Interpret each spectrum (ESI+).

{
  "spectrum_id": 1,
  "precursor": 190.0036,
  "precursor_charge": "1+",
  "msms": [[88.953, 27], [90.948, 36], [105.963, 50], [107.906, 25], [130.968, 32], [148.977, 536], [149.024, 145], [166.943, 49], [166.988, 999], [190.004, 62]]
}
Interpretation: Reads as inorganic or metal-containing ion. Confidence 0.80. RT = 14.5 min

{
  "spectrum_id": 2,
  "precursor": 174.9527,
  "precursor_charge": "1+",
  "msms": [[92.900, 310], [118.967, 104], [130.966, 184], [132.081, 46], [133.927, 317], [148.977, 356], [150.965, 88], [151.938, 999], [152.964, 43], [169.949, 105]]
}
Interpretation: Reads as inorganic or metal-containing ion. Confidence 0.80. RT = 14.1 min

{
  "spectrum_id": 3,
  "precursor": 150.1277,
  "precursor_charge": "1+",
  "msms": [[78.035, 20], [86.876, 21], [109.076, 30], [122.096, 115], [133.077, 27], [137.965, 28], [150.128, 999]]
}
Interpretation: Composition C10H16N+; not identified further. RT = 13.4 min

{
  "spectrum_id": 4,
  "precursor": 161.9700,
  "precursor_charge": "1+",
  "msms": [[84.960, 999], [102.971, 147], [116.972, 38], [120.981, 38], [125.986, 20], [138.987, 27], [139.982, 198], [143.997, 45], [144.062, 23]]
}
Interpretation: Reads as inorganic or metal-containing ion. Confidence 0.80. RT = 14.8 min

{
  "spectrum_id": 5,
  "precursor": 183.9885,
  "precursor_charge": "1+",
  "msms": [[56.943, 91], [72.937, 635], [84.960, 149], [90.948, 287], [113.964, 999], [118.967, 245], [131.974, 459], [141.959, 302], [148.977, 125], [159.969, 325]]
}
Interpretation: Reads as inorganic or metal-containing ion. Confidence 0.80. RT = 14.5 min

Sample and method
Instrument: Q Exactive
Study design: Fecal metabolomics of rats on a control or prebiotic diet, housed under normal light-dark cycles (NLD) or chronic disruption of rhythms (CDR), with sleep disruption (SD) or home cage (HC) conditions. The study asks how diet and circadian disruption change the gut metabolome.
Run type: blank
Data set: ONR Primary - Rat - fecal
Repository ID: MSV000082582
